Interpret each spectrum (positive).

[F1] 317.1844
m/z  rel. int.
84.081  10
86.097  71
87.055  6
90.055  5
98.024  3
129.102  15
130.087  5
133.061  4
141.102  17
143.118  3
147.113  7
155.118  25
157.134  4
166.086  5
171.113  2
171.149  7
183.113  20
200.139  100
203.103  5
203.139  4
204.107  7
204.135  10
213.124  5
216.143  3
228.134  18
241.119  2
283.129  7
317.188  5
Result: By mass alone: 171.149 C9H19N2O+, 155.118 C8H15N2O+, 147.113 C6H15N2O2+, 141.102 C7H13N2O+, 129.102 C6H13N2O+, 90.055 C3H8NO2+, 87.055 C3H7N2O+, 86.097 C5H12N+, 84.081 C5H10N+. Possible markers: 86.097 (leucine or isoleucine immonium). tR 0.6 min.

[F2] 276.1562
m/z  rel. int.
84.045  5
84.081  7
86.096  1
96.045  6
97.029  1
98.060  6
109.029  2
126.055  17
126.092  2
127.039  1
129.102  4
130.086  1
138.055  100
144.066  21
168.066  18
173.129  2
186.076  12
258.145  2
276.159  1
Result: By mass alone: 168.066 C8H10NO3+, 144.066 C6H10NO3+, 138.055 C7H8NO2+, 126.055 C6H8NO2+, 98.060 C5H8NO+, 96.045 C5H6NO+, 84.081 C5H10N+. tR 0.6 min.

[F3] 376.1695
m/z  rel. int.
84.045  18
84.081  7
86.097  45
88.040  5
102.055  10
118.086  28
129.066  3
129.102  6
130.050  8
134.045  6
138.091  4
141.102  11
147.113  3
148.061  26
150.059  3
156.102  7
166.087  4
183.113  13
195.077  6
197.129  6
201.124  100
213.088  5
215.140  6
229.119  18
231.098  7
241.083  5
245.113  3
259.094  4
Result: Candidate ion formulas, none certain: C13H27N3NaO8+ (score 0.24, explains 100%). By mass alone: 156.102 C8H14NO2+, 148.061 C5H10NO4+, 141.102 C7H13N2O+, 130.050 C5H8NO3+, 129.102 C6H13N2O+, 118.086 C5H12NO2+, 102.055 C4H8NO2+, 88.040 C3H6NO2+, 86.097 C5H12N+, 84.081 C5H10N+, 84.045 C4H6NO+. Possible markers: 86.097 (leucine or isoleucine immonium), 84.045 (glutamate or glutamine fragment). tR 0.6 min.

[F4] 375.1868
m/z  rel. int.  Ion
84.045  25  C4H6NO+
84.081  48  C5H10N+
86.097  100  C5H12N+
102.055  11  C4H8NO2+
118.086  56  C5H12NO2+
129.066  13  C5H9N2O2+
129.102  94  C6H13N2O+
130.050  13  C5H8NO3+
130.087  25  C6H12NO2+
141.103  10  C7H13N2O+
143.118  21  C7H15N2O+
147.077  14  C5H11N2O3+
147.113  28  C6H15N2O2+
148.061  14  C5H10NO4+
155.118  11  C8H15N2O+
157.133  17  C8H17N2O+
171.113  10  C8H15N2O2+
183.113  24  C9H15N2O2+ (C6H12N2O5 lost)
196.145  10  C10H18N3O+ (C5H9NO6 lost)
200.139  56  C9H18N3O2+ (C6H9NO5 lost)
201.123  38  C9H17N2O3+ (C6H10N2O4 lost)
205.082  18  C7H13N2O5+ (C8H14N2O2 lost)
228.135  19  C10H18N3O3+ (C5H9NO4 lost)
228.171  9  C11H22N3O2+ (C4H5NO5 lost)
229.119  9  C10H17N2O4+ (C5H10N2O3 lost)
258.181  12  C12H24N3O3+ (C3H3NO4 lost)
352.001  11
357.216  9
Result: Ion C15H27N4O7+, likely [M+H]+ of C15H26N4O7; structure open. tR 0.6 min.

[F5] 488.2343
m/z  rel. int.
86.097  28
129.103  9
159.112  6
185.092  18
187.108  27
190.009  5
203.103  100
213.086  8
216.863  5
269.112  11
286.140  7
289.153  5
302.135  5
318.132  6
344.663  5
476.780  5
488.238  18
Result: By mass alone: 129.103 C6H13N2O+, 86.097 C5H12N+. Possible markers: 86.097 (leucine or isoleucine immonium). tR 0.7 min.

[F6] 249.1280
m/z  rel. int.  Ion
84.081  10  C5H10N+ (C5H11NO3S lost)
86.060  15  C4H8NO+ (C6H13NO2S lost)
86.097  62  C5H12N+ (C5H9NO3S lost)
87.100  11
88.040  19  C3H6NO2+ (C7H15NOS lost)
102.055  6  C4H8NO2+ (C6H13NOS lost)
104.053  26  C4H10NS+ (C6H11NO3 lost)
110.071  8
116.071  5  C5H10NO2+ (C5H11NOS lost)
119.090  9  C6H15S+ (C4H6N2O3 lost)
120.081  13  C8H10N+ (C2H11NO3S lost)
129.102  11  C6H13N2O+ (C4H8O2S lost)
132.102  23  C6H14NO2+ (C4H7NOS lost)
133.032  21  C5H9O2S+ (C5H12N2O lost)
134.045  10
134.061  7  C8H8NO+ (C2H13NO2S lost)
134.107  5
144.066  7  C6H10NO3+ (C4H11NS lost)
150.059  100  C5H12NO2S+ (C5H9NO lost)
151.087  11  C8H11N2O+ (C2H10O2S lost)
155.118  13  C8H15N2O+ (C2H6O2S lost)
183.236  4
189.114  6
201.124  23  C9H17N2O3+ (CH4S lost)
202.128  6
203.129  51
232.037  15
249.128  50  precursor
Result: Tentative composition C10H21N2O3S+. A better scan would help confirm this. tR 0.7 min.

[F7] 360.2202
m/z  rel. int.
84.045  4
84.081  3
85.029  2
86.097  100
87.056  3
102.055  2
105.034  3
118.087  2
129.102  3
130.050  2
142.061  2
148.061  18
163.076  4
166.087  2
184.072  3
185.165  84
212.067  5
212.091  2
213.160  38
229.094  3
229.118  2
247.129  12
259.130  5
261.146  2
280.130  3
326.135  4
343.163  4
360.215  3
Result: By mass alone: 148.061 C5H10NO4+, 86.097 C5H12N+. tR 0.7 min.

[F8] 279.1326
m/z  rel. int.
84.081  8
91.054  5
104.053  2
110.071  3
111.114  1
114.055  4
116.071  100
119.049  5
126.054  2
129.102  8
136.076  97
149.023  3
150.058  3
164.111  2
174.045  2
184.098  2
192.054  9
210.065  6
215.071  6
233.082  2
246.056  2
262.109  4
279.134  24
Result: By mass alone: 136.076 C8H10NO+, 129.102 C6H13N2O+, 116.071 C5H10NO2+, 91.054 C7H7+, 84.081 C5H10N+. Possible markers: 136.076 (tyrosine immonium). tR 1.0 min.

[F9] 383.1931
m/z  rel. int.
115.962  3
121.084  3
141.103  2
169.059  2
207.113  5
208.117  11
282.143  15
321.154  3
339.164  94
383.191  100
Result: Tentative composition C17H27N4O6+. This ion alone may not settle the call. tR 1.2 min.

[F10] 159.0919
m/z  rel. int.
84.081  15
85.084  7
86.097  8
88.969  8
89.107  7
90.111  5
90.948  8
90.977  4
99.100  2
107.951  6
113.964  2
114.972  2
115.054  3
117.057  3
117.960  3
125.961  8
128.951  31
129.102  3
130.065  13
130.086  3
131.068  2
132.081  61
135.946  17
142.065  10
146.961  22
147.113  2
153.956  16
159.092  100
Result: The ion is C10H11N2+. May be an in-source fragment. tR 1.3 min.

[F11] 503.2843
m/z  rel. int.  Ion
77.903  4
86.097  53  C5H12N+
91.903  5
129.103  8  C6H13N2O+
131.082  5  C5H11N2O2+
133.061  27  C4H9N2O3+
141.066  13  C6H9N2O2+
159.076  6  C6H11N2O3+
164.032  5
185.166  13  C10H21N2O+
212.138  9
229.119  9  C10H17N2O4+
240.135  100  C11H18N3O3+
246.146  35  C10H20N3O4+
258.145  34  C11H20N3O4+
306.267  5
343.235  13  C16H31N4O4+ (C5H8N2O4 lost)
371.228  11
466.868  6
503.291  5
Result: Ion C21H39N6O8+, likely [M+H]+ of C21H38N6O8; structure open. tR 1.4 min.

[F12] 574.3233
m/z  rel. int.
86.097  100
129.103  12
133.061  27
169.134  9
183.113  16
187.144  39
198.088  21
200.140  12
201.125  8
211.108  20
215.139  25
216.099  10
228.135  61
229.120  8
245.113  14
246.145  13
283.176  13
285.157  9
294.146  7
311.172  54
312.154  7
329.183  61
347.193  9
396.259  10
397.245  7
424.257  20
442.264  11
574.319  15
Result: Candidate ion formulas, none certain: C29H44N5O7+ (score 0.22, explains 97%). By mass alone: 169.134 C9H17N2O+, 129.103 C6H13N2O+, 86.097 C5H12N+. Possible markers: 86.097 (leucine or isoleucine immonium). tR 1.7 min.

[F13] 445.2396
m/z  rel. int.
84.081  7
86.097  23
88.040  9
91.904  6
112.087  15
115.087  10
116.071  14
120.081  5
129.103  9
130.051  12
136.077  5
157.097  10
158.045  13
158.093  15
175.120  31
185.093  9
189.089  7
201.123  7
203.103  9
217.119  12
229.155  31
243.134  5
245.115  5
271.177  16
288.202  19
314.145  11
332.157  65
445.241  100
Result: By mass alone: 158.093 C6H12N3O2+, 158.045 C6H8NO4+, 157.097 C7H13N2O2+, 130.051 C5H8NO3+, 129.103 C6H13N2O+, 120.081 C8H10N+, 116.071 C5H10NO2+, 115.087 C5H11N2O+, 112.087 C5H10N3+, 88.040 C3H6NO2+, 86.097 C5H12N+, 84.081 C5H10N+. Possible markers: 86.097 (leucine or isoleucine immonium). tR 1.8 min.

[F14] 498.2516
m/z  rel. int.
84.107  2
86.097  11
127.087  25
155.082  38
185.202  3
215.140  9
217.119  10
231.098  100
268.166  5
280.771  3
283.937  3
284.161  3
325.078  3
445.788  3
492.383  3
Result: By mass alone: 155.082 C7H11N2O2+, 127.087 C6H11N2O+, 86.097 C5H12N+. tR 1.9 min.

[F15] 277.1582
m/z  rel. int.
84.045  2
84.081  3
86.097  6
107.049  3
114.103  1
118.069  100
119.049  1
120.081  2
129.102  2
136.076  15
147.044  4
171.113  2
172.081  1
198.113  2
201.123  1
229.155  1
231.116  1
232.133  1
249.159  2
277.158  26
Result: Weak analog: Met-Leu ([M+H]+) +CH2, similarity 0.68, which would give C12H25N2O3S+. Candidate ion formulas, none certain: C12H25N2O3S+ (score 0.83, explains 87%). Top candidate: [M+H]+ of C12H24N2O3S. Assuming C12H25N2O3S+: main product ions: 136.076 C8H10NO+, 118.069 C5H12NS+, 86.097 C5H12N+. tR 2.0 min.

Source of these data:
Source: Bacillus subtilis
Instrument: Q Exactive
Preparation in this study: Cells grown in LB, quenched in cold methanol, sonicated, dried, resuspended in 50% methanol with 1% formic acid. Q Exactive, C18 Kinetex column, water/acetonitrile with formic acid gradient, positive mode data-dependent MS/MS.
Dataset: Bacillus-Fungus interaction IV
